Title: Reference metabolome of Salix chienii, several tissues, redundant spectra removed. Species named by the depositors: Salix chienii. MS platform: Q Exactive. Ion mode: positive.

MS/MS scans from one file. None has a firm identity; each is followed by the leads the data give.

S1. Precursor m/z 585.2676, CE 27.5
vs, 50-100%: 585.2676 [C30H42NaO10+ precursor]
m, 5-20%: 81.0706 [C6H9+]; 93.0706 [C7H9+]; 121.1015 [C9H13+]; 349.0900 [C15H18NaO8+]
w, 0-5%: 67.0549 [C5H7+]; 79.0549 [C6H7+]; 91.0549 [C7H7+]; 95.0862 [C7H11+]; 105.0702 [C8H9+]; 107.0861 [C8H11+]; 109.1015 [C8H13+]; 119.0861 [C9H11+]; 133.1014 [C10H13+]; 135.1171 [C10H15+]; 137.0600 [C8H9O2+]; 167.1069 [C10H15O2+]; 221.1902 [C15H25O+]; 287.0561 [C15H11O6+]; 311.1493 [C16H23O6+]; 362.2421; 515.2240 [C26H36NaO9+ loss of C4H6O]
Call: Best ion formula, uncertain: C30H42NaO10+. Confidence 0.83.

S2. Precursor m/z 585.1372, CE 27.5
vs, 50-100%: 585.1379 [C30H26NaO11+ precursor]
s, 20-50%: 567.1264 [C30H24NaO10+ loss of H2O]
m, 5-20%: 105.0340 [C7H5O+]; 107.0496 [C7H7O+]
w, 0-5%: 53.0393 [C4H5+]; 67.0552 [C5H7+]; 69.0342 [C4H5O+]; 69.0708 [C5H9+]; 81.0342 [C5H5O+]; 81.0705 [C6H9+]; 85.0292 [C4H5O2+]; 91.0547 [C7H7+]; 93.0704 [C7H9+]; 97.0287 [C5H5O2+]; 107.0860 [C8H11+]; 127.0393 [C6H7O3+]; 137.0602 [C8H9O2+]; 147.0444 [C9H7O2+]; 195.0058; 213.0163 [C10H6NaO4+]; 249.1130 [C14H17O4+]; 254.1761
Call: Best ion formula, uncertain: C30H26NaO11+. Confidence 0.79.

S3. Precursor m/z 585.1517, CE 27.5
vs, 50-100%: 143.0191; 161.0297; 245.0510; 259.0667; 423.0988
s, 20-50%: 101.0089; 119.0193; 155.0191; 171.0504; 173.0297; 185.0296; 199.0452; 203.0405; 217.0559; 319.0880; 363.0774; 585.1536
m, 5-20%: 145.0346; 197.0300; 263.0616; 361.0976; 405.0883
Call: Neutral losses: C6H10O5 to 423.0988, C6H12O6 to 405.0883. Formula: undetermined. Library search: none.

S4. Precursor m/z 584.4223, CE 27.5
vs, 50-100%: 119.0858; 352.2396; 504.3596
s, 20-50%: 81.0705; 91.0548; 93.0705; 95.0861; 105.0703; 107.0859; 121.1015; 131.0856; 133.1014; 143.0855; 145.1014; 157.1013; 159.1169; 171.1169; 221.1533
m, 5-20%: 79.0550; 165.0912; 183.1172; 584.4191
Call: Small ions: 171.1169 C13H15+, 159.1169 C12H15+, 157.1013 C12H13+, 145.1014 C11H13+, 143.0855 C11H11+, 133.1014 C10H13+, 131.0856 C10H11+, 121.1015 C9H13+, 119.0858 C9H11+, 107.0859 C8H11+, 105.0703 C8H9+, 95.0861 C7H11+, 93.0705 C7H9+, 91.0548 C7H7+, 81.0705 C6H9+, 79.0550 C6H7+. Possible markers: 91.0548 (benzyl or tropylium). Formula candidates: C36H59NO3P+ (100% of fragment height). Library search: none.

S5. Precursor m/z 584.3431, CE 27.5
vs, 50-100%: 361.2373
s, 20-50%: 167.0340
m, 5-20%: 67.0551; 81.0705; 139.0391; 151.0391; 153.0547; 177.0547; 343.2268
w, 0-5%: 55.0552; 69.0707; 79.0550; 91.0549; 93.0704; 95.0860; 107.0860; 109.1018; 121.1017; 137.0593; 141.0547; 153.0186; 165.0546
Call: Formula candidates: C30H50NO10+ (97% of fragment height). If C30H50NO10+: fragment formulas: 361.2373 C22H33O4+, 343.2268 C22H31O3+, 177.0547 C10H9O3+, 167.0340 C8H7O4+, 153.0547 C8H9O3+, 151.0391 C8H7O3+, 139.0391 C7H7O3+, 95.0860 C7H11+, 81.0705 C6H9+, 67.0551 C5H7+. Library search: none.

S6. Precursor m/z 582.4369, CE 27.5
vs, 50-100%: 67.0551 [C5H7+]; 81.0342 [C5H5O+]; 81.0706 [C6H9+]; 95.0861 [C7H11+]; 193.1225 [C12H17O2+]; 211.1329 [C12H19O3+]; 285.1697 [C15H25O5+]; 337.2737 [C21H37O3+]; 547.4003 [C33H55O6+ loss of H2O + NH3]
s, 20-50%: 55.0551 [C4H7+]; 57.0344 [C3H5O+]; 69.0707 [C5H9+]; 79.0549 [C6H7+]; 83.0498 [C5H7O+]; 83.0862 [C6H11+]; 85.0291 [C4H5O2+]; 91.0549 [C7H7+]; 93.0704 [C7H9+]; 95.0497 [C6H7O+]; 105.0704 [C8H9+]; 119.0858 [C9H11+]; 267.1594 [C15H23O4+]
Call: Best ion formula, uncertain: C33H60NO7+.

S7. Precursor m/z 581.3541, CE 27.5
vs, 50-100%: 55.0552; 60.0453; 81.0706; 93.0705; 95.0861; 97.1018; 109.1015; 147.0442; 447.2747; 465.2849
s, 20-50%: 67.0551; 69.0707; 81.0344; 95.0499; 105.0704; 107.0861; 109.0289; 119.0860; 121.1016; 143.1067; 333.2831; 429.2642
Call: Small ions: 121.1016 C9H13+, 119.0860 C9H11+, 109.1015 C8H13+, 109.0289 C6H5O2+, 107.0861 C8H11+, 105.0704 C8H9+, 97.1018 C7H13+, 95.0861 C7H11+, 95.0499 C6H7O+, 93.0705 C7H9+, 81.0706 C6H9+, 81.0344 C5H5O+, 69.0707 C5H9+, 67.0551 C5H7+. Formula candidates: C29H49N4O8+ (85% of fragment height). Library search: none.

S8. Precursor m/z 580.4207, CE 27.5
vs, 50-100%: 337.2737 [C21H37O3+]; 545.3838 [C33H53O6+ loss of H2O + NH3]
s, 20-50%: 67.0551 [C5H7+]; 69.0707 [C5H9+]; 79.0549 [C6H7+]; 81.0706 [C6H9+]; 93.0705 [C7H9+]; 95.0861 [C7H11+]; 135.1169 [C10H15+]; 163.1118 [C11H15O+]; 227.1278 [C12H19O4+]; 283.1539 [C15H23O5+]
m, 5-20%: 55.0551 [C4H7+]; 57.0344 [C3H5O+]; 83.0862 [C6H11+]; 91.0548 [C7H7+]; 105.0703 [C8H9+]; 107.0860 [C8H11+]; 109.1015 [C8H13+]; 119.0859 [C9H11+]; 121.1014 [C9H13+]; 145.1012 [C11H13+]
Call: Best ion formula, uncertain: C33H58NO7+.
